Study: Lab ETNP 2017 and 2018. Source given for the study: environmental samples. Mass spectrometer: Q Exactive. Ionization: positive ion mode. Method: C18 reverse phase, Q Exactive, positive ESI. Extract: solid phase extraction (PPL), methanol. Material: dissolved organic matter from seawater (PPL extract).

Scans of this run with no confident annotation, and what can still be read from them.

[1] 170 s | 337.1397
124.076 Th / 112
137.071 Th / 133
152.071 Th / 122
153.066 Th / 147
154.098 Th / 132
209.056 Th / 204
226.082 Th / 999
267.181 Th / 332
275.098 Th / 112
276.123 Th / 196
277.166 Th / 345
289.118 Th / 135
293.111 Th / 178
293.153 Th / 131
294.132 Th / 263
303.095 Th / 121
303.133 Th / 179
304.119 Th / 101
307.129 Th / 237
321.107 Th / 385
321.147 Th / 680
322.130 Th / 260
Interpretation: Tentative composition C16H21N2O6+. A better scan would help confirm this.

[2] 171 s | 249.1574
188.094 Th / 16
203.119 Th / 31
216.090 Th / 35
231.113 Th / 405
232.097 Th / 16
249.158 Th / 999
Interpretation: Ion formula C12H22N2NaO2+; adduct and structure open. Another ion of the same compound would help confirm this.

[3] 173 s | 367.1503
111.044 Th / 114 (C6H7O2+)
173.096 Th / 81 (C12H13O+)
215.106 Th / 103 (C14H15O2+)
257.120 Th / 85
275.096 Th / 98
285.115 Th / 93
289.118 Th / 129 (C15H17N2O4+ loss of C2H6O3)
303.090 Th / 125
303.130 Th / 142 (C13H21NO7+•)
304.119 Th / 91
307.129 Th / 93 (C15H19N2O5+ loss of C2H4O2)
317.112 Th / 137 (C16H17N2O5+ loss of CH6O2)
321.103 Th / 123
321.144 Th / 206 (C16H21N2O5+ loss of CH2O2)
331.125 Th / 190
332.113 Th / 82 (C17H18NO6+ loss of H2O + NH3)
335.123 Th / 227 (C16H19N2O6+ loss of CH4O)
349.100 Th / 174
349.139 Th / 479 (C17H21N2O6+ loss of H2O)
349.178 Th / 84
350.127 Th / 180
367.151 Th / 999 (C17H23N2O7+ (precursor))
Interpretation: Tentative composition C17H23N2O7+.

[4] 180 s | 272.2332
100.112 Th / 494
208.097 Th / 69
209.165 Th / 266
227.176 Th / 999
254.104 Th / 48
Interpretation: Precursor loses C2H7N to 227.176. Fragments with one fitting formula: 100.112 C6H14N+. Candidate ion formulas, none certain: C14H30N3O2+ 0.23.

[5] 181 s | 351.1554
140.071 Th / 57 (C7H10NO2+)
173.096 Th / 25 (C12H13O+)
259.101 Th / 26
260.113 Th / 23 (C11H18NO6+ loss of C6H5N)
273.084 Th / 24
273.122 Th / 45
287.096 Th / 29
287.132 Th / 37
289.154 Th / 30 (C16H21N2O3+ loss of CH2O3)
291.133 Th / 51 (C15H19N2O4+ loss of C2H4O2)
301.118 Th / 112 (C16H17N2O4+ loss of CH6O2)
305.109 Th / 38
305.148 Th / 46
307.166 Th / 28 (C16H23N2O4+ loss of CO2)
315.130 Th / 35
319.093 Th / 28
319.129 Th / 418 (C16H19N2O5+ loss of CH4O)
333.106 Th / 72
333.144 Th / 221 (C17H21N2O5+ loss of H2O)
333.186 Th / 64
334.131 Th / 41
351.156 Th / 999 (C17H23N2O6+ (precursor))
Interpretation: Tentative composition C17H23N2O6+.

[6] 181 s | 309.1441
113.035 Th / 71 (C4H5N2O2+)
123.079 Th / 54
141.055 Th / 45 (C7H9O3+)
162.091 Th / 53 (C10H12NO+)
175.075 Th / 54 (C11H11O2+)
218.082 Th / 56 (C12H12NO3+ loss of C3H9NO2)
220.098 Th / 60 (C12H14NO3+ loss of C3H7NO2)
231.115 Th / 42
246.076 Th / 56 (C13H12NO4+ loss of C2H9NO)
246.112 Th / 50 (C14H16NO3+ loss of CH5NO2)
247.145 Th / 56 (C14H19N2O2+ loss of CH2O3)
259.108 Th / 47 (C14H15N2O3+ loss of CH6O2)
263.138 Th / 89 (C14H19N2O3+ loss of CH2O2)
264.087 Th / 51 (C13H14NO5+ loss of C2H7N)
273.086 Th / 55
273.122 Th / 78 (C15H17N2O3+ loss of 2 H2O)
277.118 Th / 78 (C14H17N2O4+ loss of CH4O)
291.097 Th / 393
291.134 Th / 372 (C15H19N2O4+ loss of H2O)
292.081 Th / 108
292.118 Th / 76 (C15H18NO5+ loss of NH3)
309.144 Th / 999 (C15H21N2O5+ (precursor))
Interpretation: Ion formula C15H21N2O5+; adduct and structure open.

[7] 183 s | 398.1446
87.044 Th / 257 (C4H7O2+)
113.060 Th / 230 (C6H9O2+)
141.055 Th / 334 (C7H9O3+)
227.107 Th / 307 (C15H15O2+)
271.096 Th / 282 (C16H15O4+)
299.091 Th / 305 (C17H15O5+ loss of CH9NO4)
299.128 Th / 349
317.102 Th / 523 (C17H17O6+ loss of CH7NO3)
317.138 Th / 277
334.131 Th / 342
335.114 Th / 408
345.096 Th / 451 (C18H17O7+ loss of 2 H2O + NH3)
345.135 Th / 433
348.106 Th / 303 (C17H18NO7+ loss of CH6O2)
362.125 Th / 379
363.104 Th / 999
363.145 Th / 509
366.122 Th / 238
380.135 Th / 632 (C18H22NO8+ loss of H2O)
381.116 Th / 997 (C18H21O9+ loss of NH3)
381.160 Th / 280
398.143 Th / 318 (C18H24NO9+ (precursor))
Interpretation: Ion formula C18H24NO9+; adduct and structure open.

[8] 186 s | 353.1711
173.096 Th / 18 (C12H13O+)
187.075 Th / 15 (C12H11O2+)
215.106 Th / 14
219.113 Th / 176 (C12H15N2O2+)
271.097 Th / 15 (C16H15O4+ loss of CH10N2O2)
275.139 Th / 17 (C15H19N2O3+ loss of C2H6O3)
289.112 Th / 26
290.103 Th / 13 (C15H16NO5+ loss of C2H9NO)
291.133 Th / 14 (C15H19N2O4+ loss of C2H6O2)
293.112 Th / 18
303.103 Th / 19
303.130 Th / 15
307.127 Th / 30
317.107 Th / 27
317.146 Th / 14
321.109 Th / 28
321.146 Th / 49 (C16H21N2O5+ loss of CH4O)
335.123 Th / 73
335.161 Th / 84 (C17H23N2O5+ loss of H2O)
336.109 Th / 22
336.148 Th / 32
353.172 Th / 999 (C17H25N2O6+ (precursor))
Interpretation: Tentative composition C17H25N2O6+. A better scan would help confirm this.
Structure candidates for C17H24N2O6 [M+H]+, most likely first: CCn1c(=O)c(=O)n(CC(O)C(O)C(O)CO)c2cc(C)c(C)cc21 0.16; COC(=O)CCN(CCOC(C)=O)c1cc(NC(C)=O)ccc1OC 0.05; not listed 0.79

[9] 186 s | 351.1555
173.095 Th / 26 (C12H13O+)
241.119 Th / 27
273.122 Th / 46 (C12H19NO6+•)
277.117 Th / 37 (C14H17N2O4+ loss of C3H6O2)
287.104 Th / 36
287.133 Th / 36
289.117 Th / 26 (C15H17N2O4+ loss of C2H6O2)
289.154 Th / 57 (C16H21N2O3+ loss of CH2O3)
291.132 Th / 37
301.117 Th / 67 (C16H17N2O4+ loss of CH6O2)
305.107 Th / 32
305.147 Th / 60
307.165 Th / 34 (C16H23N2O4+ loss of CO2)
315.091 Th / 26
315.131 Th / 60
319.092 Th / 25
319.129 Th / 123 (C16H19N2O5+ loss of CH4O)
333.106 Th / 87
333.144 Th / 320 (C17H21N2O5+ loss of H2O)
333.187 Th / 85
334.132 Th / 50
351.155 Th / 999 (C17H23N2O6+ (precursor))
Interpretation: Tentative composition C17H23N2O6+.

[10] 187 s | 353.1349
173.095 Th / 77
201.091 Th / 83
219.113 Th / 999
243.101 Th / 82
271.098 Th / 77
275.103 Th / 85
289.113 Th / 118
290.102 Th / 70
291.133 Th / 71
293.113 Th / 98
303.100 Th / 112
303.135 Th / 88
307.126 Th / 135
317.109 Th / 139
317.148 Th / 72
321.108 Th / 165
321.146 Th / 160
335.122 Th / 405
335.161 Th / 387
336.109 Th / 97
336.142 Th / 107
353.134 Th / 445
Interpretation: Tentative composition C16H21N2O7+.

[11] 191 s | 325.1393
119.086 Th / 111 (C9H11+)
124.076 Th / 107 (C7H10NO+)
136.076 Th / 98 (C8H10NO+)
147.081 Th / 96 (C10H11O+)
161.096 Th / 103 (C11H13O+)
173.096 Th / 140 (C12H13O+)
201.090 Th / 117 (C13H13O2+)
218.118 Th / 111 (C13H16NO2+)
261.116 Th / 101
262.107 Th / 218 (C14H16NO4+ loss of CH5NO2)
265.118 Th / 135 (C13H17N2O4+ loss of C2H4O2)
275.103 Th / 114 (C14H15N2O4+ loss of CH6O2)
279.133 Th / 244
280.117 Th / 116
289.113 Th / 142
290.102 Th / 95 (C15H16NO5+ loss of H2O + NH3)
293.115 Th / 309
307.086 Th / 96
307.127 Th / 608
307.165 Th / 218
308.113 Th / 244 (C15H18NO6+ loss of NH3)
325.140 Th / 999 (C15H21N2O6+ (precursor))
Interpretation: Tentative composition C15H21N2O6+.

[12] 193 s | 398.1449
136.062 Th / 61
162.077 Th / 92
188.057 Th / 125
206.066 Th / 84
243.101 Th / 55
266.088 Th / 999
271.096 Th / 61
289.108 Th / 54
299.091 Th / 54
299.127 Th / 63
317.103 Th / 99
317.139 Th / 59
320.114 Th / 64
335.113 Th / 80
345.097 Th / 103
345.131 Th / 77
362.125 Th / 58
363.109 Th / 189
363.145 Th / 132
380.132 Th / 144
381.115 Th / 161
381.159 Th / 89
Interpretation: Ion formula C18H24NO9+; adduct and structure open. A better scan would help confirm this.

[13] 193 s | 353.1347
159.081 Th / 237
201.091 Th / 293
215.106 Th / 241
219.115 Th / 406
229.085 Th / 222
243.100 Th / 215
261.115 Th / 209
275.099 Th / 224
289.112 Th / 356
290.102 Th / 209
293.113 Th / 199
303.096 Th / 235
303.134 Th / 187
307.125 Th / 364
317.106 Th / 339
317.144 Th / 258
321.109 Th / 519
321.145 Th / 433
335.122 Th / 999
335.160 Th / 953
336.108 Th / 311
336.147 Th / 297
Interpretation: Tentative composition C16H21N2O7+.

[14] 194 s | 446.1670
201.092 Th / 271 (C13H13O2+)
229.086 Th / 307 (C14H13O3+)
259.096 Th / 304
287.092 Th / 346 (C16H15O5+)
301.107 Th / 387 (C17H17O5+)
305.102 Th / 375 (C16H17O6+)
315.086 Th / 296 (C17H15O6+)
319.118 Th / 404 (C17H19O6+)
329.103 Th / 348 (C18H17O6+)
333.097 Th / 552 (C17H17O7+)
337.126 Th / 297
347.113 Th / 708 (C18H19O7+ loss of CH9NO4)
351.108 Th / 444 (C17H19O8+ loss of C2H9NO3)
365.085 Th / 338 (C17H17O9+ loss of C2H11NO2)
365.124 Th / 991 (C18H21O8+ loss of CH7NO3)
375.107 Th / 591 (C19H19O8+ loss of H9NO3)
383.136 Th / 364
393.118 Th / 999 (C19H21O9+ loss of 2 H2O + NH3)
393.157 Th / 278
411.089 Th / 272
411.131 Th / 898
429.141 Th / 295
Interpretation: Likely formula C19H24O11 ([M+NH4]+, ion C19H28NO11+).

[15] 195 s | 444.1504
215.107 Th / 242 (C14H15O2+)
231.102 Th / 241 (C14H15O3+)
243.102 Th / 269 (C15H15O3+)
271.096 Th / 298 (C16H15O4+)
299.091 Th / 280 (C17H15O5+)
303.086 Th / 274 (C16H15O6+)
317.102 Th / 418 (C17H17O6+)
327.124 Th / 279
335.113 Th / 311 (C17H19O7+)
345.097 Th / 459 (C18H17O7+ loss of CH9NO4)
345.134 Th / 488
349.092 Th / 243 (C17H17O8+ loss of C2H9NO3)
363.108 Th / 695 (C18H19O8+ loss of CH7NO3)
363.146 Th / 418
373.088 Th / 245
373.130 Th / 390
381.118 Th / 546 (C18H21O9+ loss of CH5NO2)
391.101 Th / 597 (C19H19O9+ loss of 2 H2O + NH3)
391.140 Th / 703
409.107 Th / 999
409.153 Th / 397
427.118 Th / 527
Interpretation: Likely formula C19H22O11 ([M+NH4]+, ion C19H26NO11+).

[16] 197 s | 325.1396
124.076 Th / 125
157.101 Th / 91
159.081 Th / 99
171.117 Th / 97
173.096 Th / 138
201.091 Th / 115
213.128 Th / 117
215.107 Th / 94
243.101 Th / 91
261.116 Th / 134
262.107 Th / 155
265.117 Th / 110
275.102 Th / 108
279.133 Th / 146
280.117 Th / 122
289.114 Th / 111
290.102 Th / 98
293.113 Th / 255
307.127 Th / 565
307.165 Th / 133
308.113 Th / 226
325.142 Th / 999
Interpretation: Precursor loses NH3 to 308.113, CH4O to 293.113, CH3NO to 280.117, C2H4O2 to 265.117. Fragments with one fitting formula: 171.117 C13H15+, 157.101 C12H13+, 124.076 C7H10NO+.

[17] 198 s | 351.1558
124.076 Th / 33 (C7H10NO+)
159.081 Th / 29 (C11H11O+)
173.096 Th / 32 (C12H13O+)
199.113 Th / 36 (C14H15O+)
227.105 Th / 39
273.121 Th / 41 (C12H19NO6+•)
275.139 Th / 30 (C15H19N2O3+ loss of C2H4O3)
287.095 Th / 31
287.134 Th / 46
289.154 Th / 40 (C16H21N2O3+ loss of CH2O3)
291.133 Th / 74 (C15H19N2O4+ loss of C2H4O2)
291.206 Th / 51
301.118 Th / 83 (C16H17N2O4+ loss of CH6O2)
305.108 Th / 41
305.147 Th / 54
307.165 Th / 43 (C16H23N2O4+ loss of CO2)
315.130 Th / 50
319.129 Th / 401 (C16H19N2O5+ loss of CH4O)
333.104 Th / 72
333.144 Th / 299 (C17H21N2O5+ loss of H2O)
334.131 Th / 55
351.156 Th / 999 (C17H23N2O6+ (precursor))
Interpretation: Tentative composition C17H23N2O6+.

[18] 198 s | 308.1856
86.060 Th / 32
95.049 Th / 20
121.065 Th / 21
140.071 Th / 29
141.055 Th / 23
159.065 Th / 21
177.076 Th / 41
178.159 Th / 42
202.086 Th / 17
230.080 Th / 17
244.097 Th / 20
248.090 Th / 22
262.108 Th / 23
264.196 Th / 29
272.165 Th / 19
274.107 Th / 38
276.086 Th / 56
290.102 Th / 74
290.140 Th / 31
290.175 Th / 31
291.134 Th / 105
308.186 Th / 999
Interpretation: Ion formula C17H26NO4+; adduct and structure open. A better scan would help confirm this.

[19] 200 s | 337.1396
143.086 Th / 52 (C11H11+)
159.081 Th / 52 (C11H11O+)
161.096 Th / 60 (C11H13O+)
173.096 Th / 66 (C12H13O+)
185.096 Th / 67 (C13H13O+)
201.090 Th / 51 (C13H13O2+)
203.106 Th / 59
227.107 Th / 63 (C15H15O2+)
259.106 Th / 91 (C11H17NO6+•)
261.123 Th / 57 (C14H17N2O3+ loss of C2H4O3)
273.115 Th / 98
275.138 Th / 52
277.117 Th / 135
287.102 Th / 161 (C15H15N2O4+ loss of CH6O2)
291.131 Th / 136
301.112 Th / 74
305.113 Th / 282 (C15H17N2O5+ loss of CH4O)
305.150 Th / 92
319.127 Th / 334
319.165 Th / 140
320.113 Th / 113 (C16H18NO6+ loss of NH3)
337.139 Th / 999 (C16H21N2O6+ (precursor))
Interpretation: Ion formula C16H21N2O6+; adduct and structure open.

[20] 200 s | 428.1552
257.116 Th / 209 (C16H17O3+)
259.097 Th / 196 (C15H15O4+)
273.112 Th / 195 (C16H17O4+)
283.096 Th / 210 (C17H15O4+)
287.092 Th / 237 (C16H15O5+)
301.106 Th / 389 (C17H17O5+)
311.127 Th / 220
319.118 Th / 308 (C17H19O6+)
329.102 Th / 415 (C18H17O6+ loss of CH9NO4)
329.139 Th / 315
347.113 Th / 661 (C18H19O7+ loss of CH7NO3)
347.150 Th / 271
351.106 Th / 201 (C17H19O8+ loss of C2H7NO2)
357.136 Th / 253
365.124 Th / 475 (C18H21O8+ loss of CH5NO2)
375.108 Th / 677 (C19H19O8+ loss of 2 H2O + NH3)
375.146 Th / 407
393.115 Th / 999
393.157 Th / 364
410.146 Th / 229
411.127 Th / 659 (C19H23O10+ loss of NH3)
428.157 Th / 759 (C19H26NO10+ (precursor))
Interpretation: Likely formula C19H22O10 ([M+NH4]+, ion C19H26NO10+).

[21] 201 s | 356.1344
212.128 Th / 276 (C11H18NO3+)
229.123 Th / 306 (C15H17O2+)
247.096 Th / 295 (C14H15O4+)
257.117 Th / 413
260.093 Th / 275 (C14H14NO4+ loss of C2H8O4)
275.092 Th / 440 (C15H15O5+ loss of CH7NO3)
275.128 Th / 543
278.103 Th / 376 (C14H16NO5+ loss of C2H6O3)
292.119 Th / 363
293.103 Th / 522
303.086 Th / 311 (C16H15O6+ loss of 2 H2O + NH3)
303.123 Th / 613
306.097 Th / 272 (C15H16NO6+ loss of CH6O2)
320.114 Th / 400 (C16H18NO6+ loss of 2 H2O)
321.098 Th / 908
321.134 Th / 999
324.107 Th / 644 (C15H18NO7+ loss of CH4O)
338.125 Th / 765 (C16H20NO7+ loss of H2O)
338.161 Th / 440
339.109 Th / 735
339.147 Th / 646
356.135 Th / 575 (C16H22NO8+ (precursor))
Interpretation: Ion formula C16H22NO8+; adduct and structure open.

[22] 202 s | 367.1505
95.049 Th / 123 (C6H7O+)
159.081 Th / 117 (C11H11O+)
187.075 Th / 116 (C12H11O2+)
201.090 Th / 156 (C13H13O2+)
215.106 Th / 166 (C14H15O2+)
243.099 Th / 141
257.116 Th / 135
275.099 Th / 126
285.113 Th / 129
289.115 Th / 170 (C12H19NO7+•)
303.127 Th / 262
307.127 Th / 171
317.113 Th / 334 (C16H17N2O5+ loss of CH6O2)
321.100 Th / 118
321.141 Th / 176
331.123 Th / 240
335.124 Th / 482 (C16H19N2O6+ loss of CH4O)
349.098 Th / 142
349.138 Th / 661
349.178 Th / 137
350.123 Th / 245 (C17H20NO7+ loss of NH3)
367.149 Th / 999 (C17H23N2O7+ (precursor))
Interpretation: Tentative composition C17H23N2O7+.
Structure candidates for C17H22N2O7 [M+H]+, most likely first: COC(=O)C1=C(Nc2ccc(C(O)C(O)CO)cc2)C(=O)N(CCO)C1 0.10; not listed 0.90
